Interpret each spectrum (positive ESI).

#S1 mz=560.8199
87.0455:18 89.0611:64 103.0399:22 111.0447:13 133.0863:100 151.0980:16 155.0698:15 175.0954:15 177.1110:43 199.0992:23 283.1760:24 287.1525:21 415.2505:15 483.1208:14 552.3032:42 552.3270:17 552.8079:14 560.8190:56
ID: Fragments with one fitting formula: 103.0399 C4H7O3+, 89.0611 C4H9O2+, 87.0455 C4H7O2+. RT = 173 s

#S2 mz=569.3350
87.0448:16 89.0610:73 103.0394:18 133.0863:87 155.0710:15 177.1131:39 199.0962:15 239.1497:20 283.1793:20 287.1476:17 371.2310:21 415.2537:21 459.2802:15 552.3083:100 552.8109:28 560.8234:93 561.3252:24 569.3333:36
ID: Precursor loses NH3 to 552.3083. Fragments with one fitting formula: 103.0394 C4H7O3+, 89.0610 C4H9O2+, 87.0448 C4H7O2+. RT = 173 s

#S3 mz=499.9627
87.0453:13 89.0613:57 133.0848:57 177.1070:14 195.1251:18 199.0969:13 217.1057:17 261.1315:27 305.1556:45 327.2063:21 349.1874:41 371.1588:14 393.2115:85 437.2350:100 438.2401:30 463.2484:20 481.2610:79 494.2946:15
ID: Fragments with one fitting formula: 89.0613 C4H9O2+, 87.0453 C4H7O2+. RT = 174 s

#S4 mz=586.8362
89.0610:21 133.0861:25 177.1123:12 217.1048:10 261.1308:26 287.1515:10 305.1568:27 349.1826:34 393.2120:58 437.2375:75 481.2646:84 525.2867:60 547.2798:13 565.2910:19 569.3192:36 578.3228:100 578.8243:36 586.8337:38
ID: Fragments with one fitting formula: 89.0610 C4H9O2+. RT = 175 s

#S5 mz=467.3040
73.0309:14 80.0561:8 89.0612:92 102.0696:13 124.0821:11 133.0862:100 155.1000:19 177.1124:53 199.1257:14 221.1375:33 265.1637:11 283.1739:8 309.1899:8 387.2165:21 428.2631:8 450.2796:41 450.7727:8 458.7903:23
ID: Precursor loses NH3 to 450.2796. Fragments with one fitting formula: 89.0612 C4H9O2+. RT = 177 s

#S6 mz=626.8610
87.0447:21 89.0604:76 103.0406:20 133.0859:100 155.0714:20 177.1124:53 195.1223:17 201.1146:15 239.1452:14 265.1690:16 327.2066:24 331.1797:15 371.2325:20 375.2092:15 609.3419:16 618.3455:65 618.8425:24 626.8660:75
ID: Fragments with one fitting formula: 89.0604 C4H9O2+, 87.0447 C4H7O2+. RT = 180 s

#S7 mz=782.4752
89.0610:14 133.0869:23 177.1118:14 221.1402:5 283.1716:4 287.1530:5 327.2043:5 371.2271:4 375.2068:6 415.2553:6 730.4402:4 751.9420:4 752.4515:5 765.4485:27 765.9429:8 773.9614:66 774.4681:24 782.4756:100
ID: Precursor loses NH3 to 765.4485. Fragments with one fitting formula: 89.0610 C4H9O2+. RT = 180 s

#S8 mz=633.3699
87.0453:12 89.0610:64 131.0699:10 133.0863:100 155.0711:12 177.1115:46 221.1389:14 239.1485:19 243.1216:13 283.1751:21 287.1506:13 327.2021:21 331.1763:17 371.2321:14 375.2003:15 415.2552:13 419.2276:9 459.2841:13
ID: Fragments with one fitting formula: 89.0610 C4H9O2+, 87.0453 C4H7O2+. RT = 181 s

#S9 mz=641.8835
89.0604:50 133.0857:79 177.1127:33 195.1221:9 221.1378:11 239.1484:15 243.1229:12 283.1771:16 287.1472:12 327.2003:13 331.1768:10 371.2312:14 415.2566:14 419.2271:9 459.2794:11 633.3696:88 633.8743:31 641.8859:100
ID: Fragments with one fitting formula: 89.0604 C4H9O2+. RT = 181 s

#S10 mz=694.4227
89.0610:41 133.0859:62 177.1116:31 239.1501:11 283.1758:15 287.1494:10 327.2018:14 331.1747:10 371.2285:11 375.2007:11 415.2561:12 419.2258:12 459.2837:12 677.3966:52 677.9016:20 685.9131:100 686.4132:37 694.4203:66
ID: Precursor loses NH3 to 677.3966. Fragments with one fitting formula: 89.0610 C4H9O2+. RT = 181 s

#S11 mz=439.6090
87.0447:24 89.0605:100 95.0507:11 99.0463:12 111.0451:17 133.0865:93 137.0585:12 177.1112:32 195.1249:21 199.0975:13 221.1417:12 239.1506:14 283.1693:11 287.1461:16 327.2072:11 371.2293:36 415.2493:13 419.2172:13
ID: Fragments with one fitting formula: 95.0507 C6H7O+, 89.0605 C4H9O2+, 87.0447 C4H7O2+. RT = 182 s

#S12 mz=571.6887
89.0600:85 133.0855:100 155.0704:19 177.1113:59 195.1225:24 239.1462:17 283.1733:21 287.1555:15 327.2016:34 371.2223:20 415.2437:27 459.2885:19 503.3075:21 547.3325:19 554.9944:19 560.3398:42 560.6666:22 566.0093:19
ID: Fragments with one fitting formula: 89.0600 C4H9O2+. RT = 182 s

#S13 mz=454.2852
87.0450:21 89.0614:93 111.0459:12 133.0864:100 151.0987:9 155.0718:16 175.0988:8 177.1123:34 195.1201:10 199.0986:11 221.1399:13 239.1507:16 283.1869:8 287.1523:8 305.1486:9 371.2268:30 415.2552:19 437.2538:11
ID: Fragments with one fitting formula: 111.0459 C6H7O2+, 89.0614 C4H9O2+, 87.0450 C4H7O2+. RT = 183 s

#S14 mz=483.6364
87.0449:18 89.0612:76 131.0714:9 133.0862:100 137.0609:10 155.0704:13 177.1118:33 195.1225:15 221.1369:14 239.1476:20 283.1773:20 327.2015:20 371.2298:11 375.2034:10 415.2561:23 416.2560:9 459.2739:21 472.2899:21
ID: Fragments with one fitting formula: 89.0612 C4H9O2+, 87.0449 C4H7O2+. RT = 183 s

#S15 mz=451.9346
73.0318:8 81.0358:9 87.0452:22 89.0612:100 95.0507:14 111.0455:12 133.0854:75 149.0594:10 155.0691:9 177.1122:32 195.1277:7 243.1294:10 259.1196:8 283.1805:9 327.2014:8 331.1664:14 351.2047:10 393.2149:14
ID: Fragments with one fitting formula: 111.0455 C6H7O2+, 95.0507 C6H7O+, 89.0612 C4H9O2+, 87.0452 C4H7O2+. RT = 184 s

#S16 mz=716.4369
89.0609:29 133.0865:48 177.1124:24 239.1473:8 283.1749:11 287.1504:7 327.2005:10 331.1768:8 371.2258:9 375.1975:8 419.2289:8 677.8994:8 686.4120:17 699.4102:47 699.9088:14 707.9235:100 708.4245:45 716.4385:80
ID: Precursor loses NH3 to 699.4102. Fragments with one fitting formula: 89.0609 C4H9O2+. RT = 184 s

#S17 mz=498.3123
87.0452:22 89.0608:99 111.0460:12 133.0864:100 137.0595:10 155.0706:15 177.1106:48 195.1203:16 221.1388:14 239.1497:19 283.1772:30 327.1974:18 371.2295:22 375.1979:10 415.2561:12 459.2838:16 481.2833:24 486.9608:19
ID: Fragments with one fitting formula: 89.0608 C4H9O2+, 87.0452 C4H7O2+. RT = 185 s

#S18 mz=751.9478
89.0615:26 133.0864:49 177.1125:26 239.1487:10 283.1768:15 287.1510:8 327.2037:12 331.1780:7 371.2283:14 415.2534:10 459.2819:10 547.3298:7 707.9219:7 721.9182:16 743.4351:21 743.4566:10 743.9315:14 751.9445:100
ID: Fragments with one fitting formula: 89.0615 C4H9O2+. RT = 187 s

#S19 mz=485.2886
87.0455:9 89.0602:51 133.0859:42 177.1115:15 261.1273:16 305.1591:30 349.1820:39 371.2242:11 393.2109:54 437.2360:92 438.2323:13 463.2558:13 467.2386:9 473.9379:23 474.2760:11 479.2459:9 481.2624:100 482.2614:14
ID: Fragments with one fitting formula: 89.0602 C4H9O2+, 87.0455 C4H7O2+. RT = 188 s

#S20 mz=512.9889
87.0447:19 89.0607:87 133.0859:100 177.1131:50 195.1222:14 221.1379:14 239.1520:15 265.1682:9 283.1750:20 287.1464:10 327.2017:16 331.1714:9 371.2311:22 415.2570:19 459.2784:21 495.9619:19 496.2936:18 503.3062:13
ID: Fragments with one fitting formula: 89.0607 C4H9O2+, 87.0447 C4H7O2+. RT = 188 s

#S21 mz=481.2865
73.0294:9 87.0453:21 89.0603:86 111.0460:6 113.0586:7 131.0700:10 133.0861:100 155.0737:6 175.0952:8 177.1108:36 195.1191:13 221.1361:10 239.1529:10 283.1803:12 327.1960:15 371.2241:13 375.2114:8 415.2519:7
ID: Fragments with one fitting formula: 89.0603 C4H9O2+, 87.0453 C4H7O2+, 73.0294 C3H5O2+. RT = 189 s

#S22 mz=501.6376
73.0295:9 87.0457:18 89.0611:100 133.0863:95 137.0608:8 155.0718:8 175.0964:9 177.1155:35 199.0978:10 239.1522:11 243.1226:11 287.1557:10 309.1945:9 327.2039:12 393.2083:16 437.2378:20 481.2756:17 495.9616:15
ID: Fragments with one fitting formula: 89.0611 C4H9O2+, 87.0457 C4H7O2+, 73.0295 C3H5O2+. RT = 190 s

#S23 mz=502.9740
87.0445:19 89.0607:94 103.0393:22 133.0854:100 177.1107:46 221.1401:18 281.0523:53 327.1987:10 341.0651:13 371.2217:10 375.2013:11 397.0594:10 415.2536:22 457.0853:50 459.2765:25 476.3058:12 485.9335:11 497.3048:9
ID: Fragments with one fitting formula: 103.0393 C4H7O3+, 89.0607 C4H9O2+, 87.0445 C4H7O2+. RT = 190 s

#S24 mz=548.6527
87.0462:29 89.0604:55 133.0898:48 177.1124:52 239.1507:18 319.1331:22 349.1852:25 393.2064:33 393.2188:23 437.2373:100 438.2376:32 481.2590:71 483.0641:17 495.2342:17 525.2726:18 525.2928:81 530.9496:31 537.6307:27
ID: Fragments with one fitting formula: 89.0604 C4H9O2+. RT = 192 s

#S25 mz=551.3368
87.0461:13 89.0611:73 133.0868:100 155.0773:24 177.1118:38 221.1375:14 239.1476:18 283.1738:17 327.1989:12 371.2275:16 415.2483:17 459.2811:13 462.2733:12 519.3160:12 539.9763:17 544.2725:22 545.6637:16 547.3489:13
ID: Precursor loses CH4O to 519.3160. Fragments with one fitting formula: 89.0611 C4H9O2+. RT = 192 s

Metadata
Source: Homo sapiens
Instrument: Q-Tof Premier
Study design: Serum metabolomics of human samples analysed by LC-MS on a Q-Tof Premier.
This injection: material: serum; method: Q-Tof Premier
Title: serum metabolomics
